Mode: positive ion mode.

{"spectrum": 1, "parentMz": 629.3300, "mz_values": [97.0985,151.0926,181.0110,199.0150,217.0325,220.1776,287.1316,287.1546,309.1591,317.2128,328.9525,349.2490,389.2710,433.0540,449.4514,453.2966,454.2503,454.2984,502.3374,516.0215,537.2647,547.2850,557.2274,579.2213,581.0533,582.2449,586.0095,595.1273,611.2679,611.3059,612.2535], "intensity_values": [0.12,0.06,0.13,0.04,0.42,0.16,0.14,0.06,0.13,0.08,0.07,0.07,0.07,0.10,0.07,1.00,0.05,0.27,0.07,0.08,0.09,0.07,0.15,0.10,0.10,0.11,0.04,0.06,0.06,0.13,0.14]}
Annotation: Ion formula probably C33H50NaO10+. Confidence 0.81.
Peak formulas, by exact mass: 547.2850 C28H44NaO9+ | 453.2966 C27H42NaO4+ | 389.2710 C24H37O4+ | 349.2490 C23H34NaO+ | 317.2128 C20H29O3+ | 287.1316 C10H23O9+ | 181.0110 C6H6NaO5+

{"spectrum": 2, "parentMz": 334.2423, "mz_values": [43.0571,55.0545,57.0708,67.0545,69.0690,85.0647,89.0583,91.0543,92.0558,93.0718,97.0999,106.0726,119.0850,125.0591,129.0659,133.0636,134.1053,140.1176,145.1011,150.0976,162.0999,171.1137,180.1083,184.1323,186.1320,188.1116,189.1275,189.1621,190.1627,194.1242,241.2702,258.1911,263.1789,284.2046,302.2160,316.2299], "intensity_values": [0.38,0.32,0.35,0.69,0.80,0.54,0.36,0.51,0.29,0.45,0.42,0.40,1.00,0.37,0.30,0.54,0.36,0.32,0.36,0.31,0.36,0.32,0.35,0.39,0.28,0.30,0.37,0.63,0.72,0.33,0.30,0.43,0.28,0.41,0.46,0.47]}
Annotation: Precursor loses H2O to 316.2299, CH4O to 302.2160. By mass alone: 119.0850 C9H11+, 97.0999 C7H13+, 91.0543 C7H7+, 69.0690 C5H9+, 67.0545 C5H7+, 57.0708 C4H9+, 55.0545 C4H7+. Candidate ion formulas, none certain: C17H36NO3S+ (score 0.18, explains 73%). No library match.

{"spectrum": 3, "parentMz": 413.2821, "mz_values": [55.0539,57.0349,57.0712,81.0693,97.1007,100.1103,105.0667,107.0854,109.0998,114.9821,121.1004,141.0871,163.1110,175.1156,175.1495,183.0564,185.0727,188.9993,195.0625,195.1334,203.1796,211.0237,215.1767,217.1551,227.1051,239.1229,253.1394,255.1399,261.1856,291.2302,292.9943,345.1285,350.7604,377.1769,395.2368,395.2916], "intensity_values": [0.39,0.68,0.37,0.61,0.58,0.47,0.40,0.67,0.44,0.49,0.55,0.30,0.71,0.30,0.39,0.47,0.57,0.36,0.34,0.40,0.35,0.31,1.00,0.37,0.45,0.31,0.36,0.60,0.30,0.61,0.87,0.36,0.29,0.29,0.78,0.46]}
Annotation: By mass alone: 107.0854 C8H11+, 97.1007 C7H13+, 81.0693 C6H9+, 55.0539 C4H7+. No confident formula. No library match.

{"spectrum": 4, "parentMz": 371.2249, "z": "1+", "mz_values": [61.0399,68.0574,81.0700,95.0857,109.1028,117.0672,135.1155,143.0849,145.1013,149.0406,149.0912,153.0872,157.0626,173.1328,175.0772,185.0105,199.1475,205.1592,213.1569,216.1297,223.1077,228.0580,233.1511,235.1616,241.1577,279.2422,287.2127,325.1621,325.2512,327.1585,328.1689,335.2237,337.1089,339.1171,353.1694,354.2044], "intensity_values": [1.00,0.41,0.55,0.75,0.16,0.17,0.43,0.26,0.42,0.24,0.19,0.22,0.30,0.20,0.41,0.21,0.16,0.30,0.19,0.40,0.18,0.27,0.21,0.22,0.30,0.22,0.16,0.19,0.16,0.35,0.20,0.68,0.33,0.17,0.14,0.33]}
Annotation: By mass alone: 173.1328 C13H17+, 149.0912 C5H13N2O3+, 145.1013 C11H13+, 143.0849 C11H11+, 95.0857 C7H11+, 81.0700 C6H9+. No confident formula. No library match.

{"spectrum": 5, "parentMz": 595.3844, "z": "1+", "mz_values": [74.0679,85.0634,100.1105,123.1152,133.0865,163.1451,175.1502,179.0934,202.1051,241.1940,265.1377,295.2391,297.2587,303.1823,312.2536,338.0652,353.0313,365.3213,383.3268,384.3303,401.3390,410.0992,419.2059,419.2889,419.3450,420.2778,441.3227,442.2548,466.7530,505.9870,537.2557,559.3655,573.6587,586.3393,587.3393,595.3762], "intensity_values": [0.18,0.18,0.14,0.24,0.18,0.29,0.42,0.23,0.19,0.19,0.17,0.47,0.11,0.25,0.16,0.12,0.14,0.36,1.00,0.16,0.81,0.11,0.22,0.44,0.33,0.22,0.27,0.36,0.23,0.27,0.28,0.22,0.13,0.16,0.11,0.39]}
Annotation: Ion formula probably C33H55O9+. Much of the strong signal is not assigned to this ion.

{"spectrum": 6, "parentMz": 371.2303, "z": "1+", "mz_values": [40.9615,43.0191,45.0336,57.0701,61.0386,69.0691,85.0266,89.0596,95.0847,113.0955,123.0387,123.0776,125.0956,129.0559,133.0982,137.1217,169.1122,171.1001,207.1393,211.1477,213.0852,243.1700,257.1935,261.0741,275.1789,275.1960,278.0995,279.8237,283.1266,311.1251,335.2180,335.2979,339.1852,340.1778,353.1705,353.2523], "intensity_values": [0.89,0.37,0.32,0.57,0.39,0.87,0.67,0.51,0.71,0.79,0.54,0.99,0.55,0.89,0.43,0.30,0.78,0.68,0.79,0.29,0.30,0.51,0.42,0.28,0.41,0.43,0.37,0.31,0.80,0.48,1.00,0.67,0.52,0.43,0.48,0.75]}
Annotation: By mass alone: 89.0596 C4H9O2+, 69.0691 C5H9+, 57.0701 C4H9+, 45.0336 C2H5O+. No confident formula. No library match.

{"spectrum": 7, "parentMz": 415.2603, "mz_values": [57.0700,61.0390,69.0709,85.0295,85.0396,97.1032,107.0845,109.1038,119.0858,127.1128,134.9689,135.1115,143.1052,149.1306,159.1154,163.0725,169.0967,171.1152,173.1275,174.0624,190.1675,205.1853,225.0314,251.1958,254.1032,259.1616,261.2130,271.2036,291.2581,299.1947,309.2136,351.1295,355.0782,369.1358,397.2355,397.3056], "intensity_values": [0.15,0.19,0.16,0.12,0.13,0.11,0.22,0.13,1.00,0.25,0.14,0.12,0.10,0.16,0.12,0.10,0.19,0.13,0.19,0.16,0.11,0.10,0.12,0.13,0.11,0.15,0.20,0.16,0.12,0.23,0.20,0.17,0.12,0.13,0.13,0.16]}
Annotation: By mass alone: 135.1115 C5H15N2O2+, 127.1128 C8H15O+, 119.0858 C9H11+, 85.0396 C3H5N2O+, 85.0295 C4H5O2+, 69.0709 C5H9+, 57.0700 C4H9+. No confident formula. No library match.

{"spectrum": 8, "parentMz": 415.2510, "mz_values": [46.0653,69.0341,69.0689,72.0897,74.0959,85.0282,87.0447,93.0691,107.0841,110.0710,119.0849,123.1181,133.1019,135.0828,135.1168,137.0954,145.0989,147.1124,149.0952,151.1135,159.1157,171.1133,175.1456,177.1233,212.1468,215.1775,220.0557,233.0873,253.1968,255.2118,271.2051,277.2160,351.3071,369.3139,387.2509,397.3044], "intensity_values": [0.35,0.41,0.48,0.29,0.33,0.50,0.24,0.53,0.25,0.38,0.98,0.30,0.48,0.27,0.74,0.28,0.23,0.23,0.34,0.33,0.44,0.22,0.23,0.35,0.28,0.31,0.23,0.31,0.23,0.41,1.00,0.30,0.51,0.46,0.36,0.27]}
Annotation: Precursor loses C6H10O5 to 253.1968. By mass alone: 135.1168 C10H15+, 133.1019 C10H13+, 119.0849 C9H11+, 87.0447 C4H7O2+, 85.0282 C4H5O2+, 74.0959 C4H12N+, 69.0689 C5H9+, 69.0341 C4H5O+, 46.0653 C2H8N+. No confident formula. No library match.

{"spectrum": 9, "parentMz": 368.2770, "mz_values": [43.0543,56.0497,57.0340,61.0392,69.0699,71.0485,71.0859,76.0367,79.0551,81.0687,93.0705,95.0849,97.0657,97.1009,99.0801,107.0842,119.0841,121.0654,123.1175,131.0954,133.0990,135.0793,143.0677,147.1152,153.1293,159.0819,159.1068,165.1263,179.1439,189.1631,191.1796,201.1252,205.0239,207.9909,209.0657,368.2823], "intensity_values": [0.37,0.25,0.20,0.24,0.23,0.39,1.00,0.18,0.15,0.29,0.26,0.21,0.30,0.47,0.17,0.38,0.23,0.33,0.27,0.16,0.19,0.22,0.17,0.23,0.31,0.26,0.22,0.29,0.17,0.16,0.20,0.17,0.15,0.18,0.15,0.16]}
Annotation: By mass alone: 123.1175 C9H15+, 121.0654 C8H9O+, 97.1009 C7H13+, 97.0657 C6H9O+, 95.0849 C7H11+, 93.0705 C7H9+, 79.0551 C6H7+, 71.0859 C5H11+, 69.0699 C5H9+, 57.0340 C3H5O+, 56.0497 C3H6N+, 43.0543 C3H7+. No confident formula. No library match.

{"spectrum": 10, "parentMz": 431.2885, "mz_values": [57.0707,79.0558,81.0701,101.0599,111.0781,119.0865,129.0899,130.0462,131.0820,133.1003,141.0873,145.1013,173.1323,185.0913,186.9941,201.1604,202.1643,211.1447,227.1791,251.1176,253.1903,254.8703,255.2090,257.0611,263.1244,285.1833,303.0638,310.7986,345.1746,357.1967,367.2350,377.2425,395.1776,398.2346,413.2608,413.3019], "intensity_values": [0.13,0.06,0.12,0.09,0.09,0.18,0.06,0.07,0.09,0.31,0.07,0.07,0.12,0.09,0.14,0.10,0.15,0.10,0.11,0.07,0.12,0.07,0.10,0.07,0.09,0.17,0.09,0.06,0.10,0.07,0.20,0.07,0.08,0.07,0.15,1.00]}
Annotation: By mass alone: 173.1323 C13H17+, 145.1013 C11H13+, 119.0865 C9H11+, 81.0701 C6H9+, 57.0707 C4H9+. No confident formula. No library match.

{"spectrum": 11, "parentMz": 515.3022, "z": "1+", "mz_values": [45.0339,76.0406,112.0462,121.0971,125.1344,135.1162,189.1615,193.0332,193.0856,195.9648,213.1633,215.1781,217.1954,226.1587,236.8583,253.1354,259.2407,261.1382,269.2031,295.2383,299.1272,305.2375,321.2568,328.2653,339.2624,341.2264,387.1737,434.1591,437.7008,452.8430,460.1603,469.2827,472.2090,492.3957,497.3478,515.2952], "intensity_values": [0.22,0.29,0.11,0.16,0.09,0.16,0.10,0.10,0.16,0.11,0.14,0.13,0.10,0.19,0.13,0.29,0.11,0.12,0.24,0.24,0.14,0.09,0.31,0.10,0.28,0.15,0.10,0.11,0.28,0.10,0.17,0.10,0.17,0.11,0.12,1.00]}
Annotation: By mass alone: 135.1162 C10H15+, 45.0339 C2H5O+. No confident formula. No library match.

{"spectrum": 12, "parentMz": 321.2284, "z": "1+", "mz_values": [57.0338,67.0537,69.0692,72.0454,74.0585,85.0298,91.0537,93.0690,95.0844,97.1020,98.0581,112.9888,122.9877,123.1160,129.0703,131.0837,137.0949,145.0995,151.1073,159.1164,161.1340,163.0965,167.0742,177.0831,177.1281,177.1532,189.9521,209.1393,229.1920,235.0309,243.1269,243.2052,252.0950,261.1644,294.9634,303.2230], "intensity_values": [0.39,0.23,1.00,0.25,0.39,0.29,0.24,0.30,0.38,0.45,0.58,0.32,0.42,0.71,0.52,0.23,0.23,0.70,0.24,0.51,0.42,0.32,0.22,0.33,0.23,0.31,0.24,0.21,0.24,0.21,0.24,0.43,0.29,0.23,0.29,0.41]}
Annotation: By mass alone: 159.1164 C12H15+, 129.0703 C10H9+, 97.1020 C7H13+, 91.0537 C7H7+, 72.0454 C3H6NO+, 69.0692 C5H9+, 67.0537 C5H7+, 57.0338 C3H5O+. No confident formula. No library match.

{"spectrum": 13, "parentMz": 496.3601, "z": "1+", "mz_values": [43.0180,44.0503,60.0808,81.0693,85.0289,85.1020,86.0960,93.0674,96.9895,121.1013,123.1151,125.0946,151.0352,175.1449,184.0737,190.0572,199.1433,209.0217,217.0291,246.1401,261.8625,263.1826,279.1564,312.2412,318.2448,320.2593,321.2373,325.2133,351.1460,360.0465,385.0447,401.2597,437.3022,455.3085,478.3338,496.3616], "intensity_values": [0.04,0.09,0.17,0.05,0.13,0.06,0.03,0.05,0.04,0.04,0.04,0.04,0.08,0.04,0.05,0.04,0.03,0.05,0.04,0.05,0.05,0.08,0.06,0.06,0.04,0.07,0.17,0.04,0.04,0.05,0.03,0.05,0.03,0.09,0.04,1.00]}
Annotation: By mass alone: 121.1013 C9H13+, 86.0960 C5H12N+, 85.1020 C6H13+, 85.0289 C4H5O2+, 81.0693 C6H9+, 60.0808 C3H10N+, 44.0503 C2H6N+, 43.0180 C2H3O+. No confident formula. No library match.

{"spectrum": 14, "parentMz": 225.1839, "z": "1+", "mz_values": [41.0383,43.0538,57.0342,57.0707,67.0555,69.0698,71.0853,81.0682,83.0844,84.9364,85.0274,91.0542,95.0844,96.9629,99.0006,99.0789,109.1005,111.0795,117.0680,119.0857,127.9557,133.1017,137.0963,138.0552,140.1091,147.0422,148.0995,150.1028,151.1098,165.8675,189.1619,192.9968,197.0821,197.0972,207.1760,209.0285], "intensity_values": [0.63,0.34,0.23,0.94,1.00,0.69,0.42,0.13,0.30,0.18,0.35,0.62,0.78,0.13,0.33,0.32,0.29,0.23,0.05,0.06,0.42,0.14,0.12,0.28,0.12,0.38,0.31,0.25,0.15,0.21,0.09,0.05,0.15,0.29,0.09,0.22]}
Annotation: Ion formula probably C14H25O2+. Confidence 0.69.
Peak formulas, by exact mass: 150.1028 C10H14O+• | 137.0963 C9H13O+ | 119.0857 C9H11+ | 111.0795 C7H11O+ | 109.1005 C8H13+ | 95.0844 C7H11+ | 91.0542 C7H7+ | 85.0274 C4H5O2+ | 83.0844 C6H11+ | 71.0853 C5H11+ | 69.0698 C5H9+ | 57.0707 C4H9+ | 57.0342 C3H5O+ | 43.0538 C3H7+ | 41.0383 C3H5+

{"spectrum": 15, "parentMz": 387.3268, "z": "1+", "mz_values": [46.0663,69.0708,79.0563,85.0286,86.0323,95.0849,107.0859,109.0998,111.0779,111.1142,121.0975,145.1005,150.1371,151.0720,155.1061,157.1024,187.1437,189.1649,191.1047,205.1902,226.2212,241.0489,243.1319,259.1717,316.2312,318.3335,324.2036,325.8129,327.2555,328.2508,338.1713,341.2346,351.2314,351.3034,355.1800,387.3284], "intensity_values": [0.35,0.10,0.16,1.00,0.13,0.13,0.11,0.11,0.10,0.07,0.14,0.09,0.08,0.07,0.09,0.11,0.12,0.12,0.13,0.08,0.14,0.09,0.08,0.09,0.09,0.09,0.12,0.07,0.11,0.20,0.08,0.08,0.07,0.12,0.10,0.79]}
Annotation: Ion formula probably C26H43O2+.

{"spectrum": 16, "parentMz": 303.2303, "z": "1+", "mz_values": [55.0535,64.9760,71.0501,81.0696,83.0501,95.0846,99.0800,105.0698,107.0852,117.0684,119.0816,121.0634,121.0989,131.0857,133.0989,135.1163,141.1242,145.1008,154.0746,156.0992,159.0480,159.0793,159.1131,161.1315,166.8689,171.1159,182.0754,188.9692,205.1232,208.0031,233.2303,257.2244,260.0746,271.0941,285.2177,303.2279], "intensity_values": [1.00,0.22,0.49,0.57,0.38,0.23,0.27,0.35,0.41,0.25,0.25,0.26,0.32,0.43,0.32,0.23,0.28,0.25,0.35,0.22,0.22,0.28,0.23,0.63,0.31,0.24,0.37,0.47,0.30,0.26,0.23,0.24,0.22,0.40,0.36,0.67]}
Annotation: Precursor loses H2O to 285.2177, CH2O2 to 257.2244. Candidate ion formulas, none certain: C20H31O2+ (score 0.72, explains 58%); C15H31N2O4+ (score 0.14, explains 63%). Under C20H31O2+: fragment formulas: 257.2244 C19H29+, 205.1232 C13H17O2+, 171.1159 C13H15+, 161.1315 C12H17+, 159.0793 C11H11O+, 145.1008 C11H13+, 135.1163 C10H15+, 131.0857 C10H11+, 107.0852 C8H11+, 105.0698 C8H9+, 99.0800 C6H11O+, 95.0846 C7H11+, 83.0501 C5H7O+, 81.0696 C6H9+, 71.0501 C4H7O+, 55.0535 C4H7+. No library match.

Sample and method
Sample origin: Homo sapiens
Acquired on: 6545 Q-TOF LC/MS
Data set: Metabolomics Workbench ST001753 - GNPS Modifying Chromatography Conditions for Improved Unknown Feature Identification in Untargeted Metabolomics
